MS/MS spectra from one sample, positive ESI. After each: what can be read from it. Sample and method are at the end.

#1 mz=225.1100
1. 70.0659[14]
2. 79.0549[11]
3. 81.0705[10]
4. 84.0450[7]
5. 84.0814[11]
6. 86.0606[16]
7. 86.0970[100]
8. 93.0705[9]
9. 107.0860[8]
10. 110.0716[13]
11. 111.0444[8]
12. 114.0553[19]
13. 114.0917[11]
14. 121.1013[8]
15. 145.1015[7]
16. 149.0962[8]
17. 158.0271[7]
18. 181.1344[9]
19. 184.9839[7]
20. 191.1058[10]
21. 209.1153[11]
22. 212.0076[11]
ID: Small ions: 114.0917 C6H12NO+, 110.0716 C5H8N3+, 86.0970 C5H12N+, 86.0606 C4H8NO+, 84.0814 C5H10N+, 81.0705 C6H9+. Often a marker: 86.0970 (leucine or isoleucine immonium); isomers are possible. No confident formula. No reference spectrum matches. Elutes at 511 s.

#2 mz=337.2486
1. 70.0658[100] C4H8N+
2. 72.0815[41] C4H10N+
3. 84.0450[19] C4H6NO+
4. 84.0814[52] C5H10N+
5. 86.0970[57] C5H12N+
6. 95.0860[26] C7H11+
7. 109.1017[19] C8H13+
8. 110.0717[28]
9. 116.0709[35] C5H10NO2+
10. 120.0811[32] C8H10N+
11. 136.0759[34] C8H10NO+
12. 140.1069[26] C8H14NO+
13. 141.1024[37] C7H13N2O+
14. 142.0866[24] C7H12NO2+
15. 142.1065[22]
16. 184.0969[38] C9H14NO3+
17. 208.0600[35]
18. 226.0703[24]
19. 255.0004[44]
20. 297.0110[38]
21. 321.1693[20]
22. 321.2180[76] C18H29N2O3+
ID: Best ion formula, uncertain: C19H33N2O3+. Confidence 0.57. Elutes at 516 s.

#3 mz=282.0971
1. 73.0291[5] C3H5O2+
2. 91.0547[9] C7H7+ benzyl/tropylium
3. 95.0496[2]
4. 100.0397[6] C4H6NO2+
5. 101.0237[20] C4H5O3+ (piece *C(=O)CCC(=O)O)
6. 107.0494[2]
7. 119.0493[23] C8H7O+
8. 123.0442[18] C7H7O2+
9. 136.0757[100] C8H10NO+ tyrosine immonium
10. 147.0440[10] C9H7O2+
11. 165.0546[30] C9H9O3+ (piece *C(Cc1ccc(O)cc1)C(=O)O)
12. 172.0756[2]
13. 182.0812[18] C9H12NO3+ (piece *NC(Cc1ccc(O)cc1)C(=O)O)
14. 200.0706[10] C12H10NO2+
15. 218.0811[32] C12H12NO3+
16. 236.0916[20] C12H14NO4+
17. 246.0760[3]
18. 264.0865[8] C13H14NO5+
ID: Likely O=C(O)CCC(=O)NC(Cc1ccc(O)cc1)C(=O)O (C13H15NO6, [M+H]+). Likely class: Carboxylic acids and derivatives. Confidence 0.74. Elutes at 512 s.
Ranked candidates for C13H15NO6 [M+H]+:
  O=C(O)CCC(=O)NC(Cc1ccc(O)cc1)C(=O)O 74%
  something else 26%

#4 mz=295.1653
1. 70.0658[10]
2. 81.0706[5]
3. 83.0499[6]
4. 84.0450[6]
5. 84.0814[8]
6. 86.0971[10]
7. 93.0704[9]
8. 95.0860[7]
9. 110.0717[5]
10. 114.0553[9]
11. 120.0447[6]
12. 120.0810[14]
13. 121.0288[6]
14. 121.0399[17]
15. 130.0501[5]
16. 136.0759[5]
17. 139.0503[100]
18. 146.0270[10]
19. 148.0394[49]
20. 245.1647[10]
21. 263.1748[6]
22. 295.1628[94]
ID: Candidate ion formulas, none certain: C15H23N2O4+ 0.56. Top candidate: [M+H]+ of C15H22N2O4. Under C15H23N2O4+: fragments: 148.0394 C8H6NO2+, 139.0503 C6H7N2O2+, 136.0759 C8H10NO+, 130.0501 C5H8NO3+, 121.0399 C6H5N2O+, 121.0288 C7H5O2+, 120.0810 C8H10N+, 120.0447 C7H6NO+, 114.0553 C5H8NO2+, 95.0860 C7H11+, 93.0704 C7H9+, 86.0971 C5H12N+, 84.0814 C5H10N+, 84.0450 C4H6NO+, 83.0499 C5H7O+, 81.0706 C6H9+, 70.0658 C4H8N+. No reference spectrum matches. Elutes at 513 s.

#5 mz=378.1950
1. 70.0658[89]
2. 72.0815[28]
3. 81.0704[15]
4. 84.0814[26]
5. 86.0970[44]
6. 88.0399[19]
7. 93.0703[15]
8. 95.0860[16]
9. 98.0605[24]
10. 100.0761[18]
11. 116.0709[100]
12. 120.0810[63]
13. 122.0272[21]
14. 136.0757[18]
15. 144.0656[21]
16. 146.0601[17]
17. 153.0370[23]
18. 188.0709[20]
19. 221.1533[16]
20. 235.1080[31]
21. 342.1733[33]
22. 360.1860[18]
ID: Neutral losses: H2O to 360.1860. Small ions: 144.0656 C6H10NO3+, 136.0757 C8H10NO+, 120.0810 C8H10N+, 116.0709 C5H10NO2+, 100.0761 C5H10NO+, 98.0605 C5H8NO+, 95.0860 C7H11+, 93.0703 C7H9+, 88.0399 C3H6NO2+, 86.0970 C5H12N+, 84.0814 C5H10N+, 81.0704 C6H9+, 72.0815 C4H10N+. Often a marker: 136.0757 (tyrosine immonium), 120.0810 (phenylalanine immonium), 86.0970 (leucine or isoleucine immonium); isomers are possible. No confident formula. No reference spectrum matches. Elutes at 513 s.

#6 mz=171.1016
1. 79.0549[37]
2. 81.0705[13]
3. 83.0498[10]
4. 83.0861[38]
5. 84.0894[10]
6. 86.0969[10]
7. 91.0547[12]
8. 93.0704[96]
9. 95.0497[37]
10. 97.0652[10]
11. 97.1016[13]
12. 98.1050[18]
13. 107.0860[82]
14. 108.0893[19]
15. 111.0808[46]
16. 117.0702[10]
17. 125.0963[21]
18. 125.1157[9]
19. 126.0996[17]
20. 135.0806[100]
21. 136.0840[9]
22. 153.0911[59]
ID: Neutral losses: H2O to 153.0911, 2 H2O to 135.0806, C2H4O2 to 111.0808, CH2O2 + H2O to 107.0860. Small ions: 125.0963 C8H13O+, 111.0808 C7H11O+, 107.0860 C8H11+, 97.1016 C7H13+, 97.0652 C6H9O+, 95.0497 C6H7O+, 93.0704 C7H9+, 83.0861 C6H11+, 83.0498 C5H7O+, 81.0705 C6H9+, 79.0549 C6H7+. No confident formula. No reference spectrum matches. Elutes at 513 s.

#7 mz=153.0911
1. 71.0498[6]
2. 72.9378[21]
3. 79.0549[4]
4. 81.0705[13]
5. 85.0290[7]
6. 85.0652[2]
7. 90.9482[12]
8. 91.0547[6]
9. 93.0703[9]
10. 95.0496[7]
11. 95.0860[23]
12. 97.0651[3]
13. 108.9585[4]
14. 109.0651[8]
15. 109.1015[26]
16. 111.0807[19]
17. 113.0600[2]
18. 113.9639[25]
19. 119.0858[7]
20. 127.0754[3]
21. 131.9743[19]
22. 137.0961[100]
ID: Ion formula C9H13O2+; adduct and structure open. Elutes at 515 s.

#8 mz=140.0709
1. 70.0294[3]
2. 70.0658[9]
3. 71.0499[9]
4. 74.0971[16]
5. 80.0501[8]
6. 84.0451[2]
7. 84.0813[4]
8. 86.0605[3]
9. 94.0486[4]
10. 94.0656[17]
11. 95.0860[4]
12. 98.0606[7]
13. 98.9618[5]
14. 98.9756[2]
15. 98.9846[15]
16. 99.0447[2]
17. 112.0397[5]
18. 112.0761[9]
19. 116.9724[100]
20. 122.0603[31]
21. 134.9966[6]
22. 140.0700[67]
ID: Ion formula C7H10NO2+; adduct and structure open. Much of the strong signal is not assigned to this ion. Elutes at 512 s.

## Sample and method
Source: Streptomyces clavuligerus
Acquired on: Q Exactive
Sample: extract: methanol; genotype: nocE overexpression
Dataset: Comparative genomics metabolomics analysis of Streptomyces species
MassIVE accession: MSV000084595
